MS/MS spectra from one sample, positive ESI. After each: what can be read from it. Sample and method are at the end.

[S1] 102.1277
58.0653:7[C3H8N+] 59.0606:28 60.0446:2 60.0638:2 72.0808:3[C4H10N+] 74.0964:20[C4H12N+] 102.1277:100[precursor]
Call: Ion formula C6H16N+; adduct and structure open. Likely class: Organonitrogen compounds. Confidence 0.97. Elutes at 510 s.

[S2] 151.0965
89.0597:100[C4H9O2+] 100.0242:12 110.0085:5 118.0347:7 128.0193:33 135.9617:5 141.0511:4 146.0297:6
Call: [M+H]+ of C6H14O4; a weak lead is Triethylene glycol, OCCOCCOCCO or something close to it. Likely class: Organooxygen compounds. Confidence 0.52. Elutes at 511 s.
Chance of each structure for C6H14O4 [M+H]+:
Triethylene glycol, OCCOCCOCCO: 0.46
not listed: 0.54

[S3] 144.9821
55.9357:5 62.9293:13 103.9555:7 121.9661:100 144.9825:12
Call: Likely inorganic or metal-containing ion. Confidence 0.80. Elutes at 511 s.

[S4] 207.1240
83.0604:9[C4H7N2+] 124.0869:12[C6H10N3+] 148.0870:13[C8H10N3+] 165.1135:100[C8H13N4+] 166.0975:21[C8H12N3O+] 207.1239:19[precursor]
Call: C10H15N4O+; most likely C10H14N4O as [M+H]+. No structure assigned. Confidence 0.81. Elutes at 513 s.

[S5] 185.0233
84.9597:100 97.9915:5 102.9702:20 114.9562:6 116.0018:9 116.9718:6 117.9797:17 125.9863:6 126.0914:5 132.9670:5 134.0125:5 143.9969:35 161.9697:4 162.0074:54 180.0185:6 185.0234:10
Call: Likely calcium adduct ion: CaC5H9N2O3+. Confidence 0.93. Elutes at 514 s.

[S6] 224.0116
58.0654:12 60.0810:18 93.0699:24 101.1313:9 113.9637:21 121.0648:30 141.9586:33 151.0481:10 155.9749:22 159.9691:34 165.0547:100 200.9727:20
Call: Unknown. Elutes at 515 s.

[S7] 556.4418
74.9661:5 74.9752:5 87.0443:6[C4H7O2+] 89.0597:100[C4H9O2+] 133.0859:73[C6H13O3+] 177.1120:15[C8H17O4+] 291.7740:5 303.2249:5 433.2311:5
Call: [M+NH4]+ of C28H58O9; a weak lead is Octaethylene glycol monododecyl ether, CCCCCCCCCCCCOCCOCCOCCOCCOCCOCCOCCOCCO or something close to it. Likely class: Organooxygen compounds. Confidence 0.52. Elutes at 516 s.
Chance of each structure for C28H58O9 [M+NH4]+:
Octaethylene glycol monododecyl ether, CCCCCCCCCCCCOCCOCCOCCOCCOCCOCCOCCOCCO: 0.41
not listed: 0.59

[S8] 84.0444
56.0498:15[C3H6N+] 69.9692:4 76.0053:5 84.0444:100[precursor]
Call: C4H6NO+; most likely C4H5NO as [M+H]+. No structure assigned. Confidence 0.89. Elutes at 516 s.

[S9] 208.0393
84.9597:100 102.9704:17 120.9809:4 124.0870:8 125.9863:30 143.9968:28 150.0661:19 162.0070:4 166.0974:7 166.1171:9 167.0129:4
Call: Likely inorganic or metal-containing ion. Confidence 0.80. Elutes at 517 s.

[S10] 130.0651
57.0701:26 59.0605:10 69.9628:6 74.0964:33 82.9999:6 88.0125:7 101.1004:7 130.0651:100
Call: Best ion formula, uncertain: C9H8N+. Elutes at 519 s.

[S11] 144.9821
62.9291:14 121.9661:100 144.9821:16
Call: Likely inorganic or metal-containing ion. Confidence 0.80. Elutes at 521 s.

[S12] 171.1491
72.0444:19[C3H6NO+] 83.0856:5[C6H11+] 84.9597:20 88.9527:36 89.0709:51[C3H9N2O+] 128.1434:6[C8H18N+] 147.9921:6 171.1492:100[precursor]
Call: C9H19N2O+; most likely C9H18N2O as [M+H]+. No structure assigned. Confidence 0.82. Elutes at 522 s.
Chance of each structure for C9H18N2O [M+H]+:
3-Cyclohexyl-1,1-dimethylurea, CN(C)C(=O)NC1CCCCC1: 0.25
not listed: 0.75

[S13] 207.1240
83.0603:8[C4H7N2+] 124.0872:14[C6H10N3+] 148.0870:19[C8H10N3+] 165.1135:100[C8H13N4+] 166.0976:17[C8H12N3O+] 207.1241:19[precursor]
Call: C10H15N4O+; most likely C10H14N4O as [M+H]+. No structure assigned. Confidence 0.81. Elutes at 523 s.

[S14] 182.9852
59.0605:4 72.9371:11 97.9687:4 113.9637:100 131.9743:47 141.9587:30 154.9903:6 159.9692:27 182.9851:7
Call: Likely inorganic or metal-containing ion. Confidence 0.80. Elutes at 525 s.

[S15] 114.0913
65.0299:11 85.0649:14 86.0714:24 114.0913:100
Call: Ion formula C6H12NO+; adduct and structure open. Elutes at 526 s.

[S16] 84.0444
56.0496:15[C3H6N+] 81.0190:4 84.0444:100[precursor]
Call: C4H6NO+; most likely C4H5NO as [M+H]+. No structure assigned. A better scan would help confirm this. Confidence 0.83. Elutes at 526 s.

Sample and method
Species: Komagataella phaffii
Acquired on: Q Exactive HF
Method: HILIC BEH Amide, positive mode, ddMS2, Q Exactive HF
Carbon isotope: 12C (unlabelled)
Title: Komagataella phaffii metabolites BEH Amide 10mM HCOONH4 15min
Tags: yeast, HILIC, metabolites
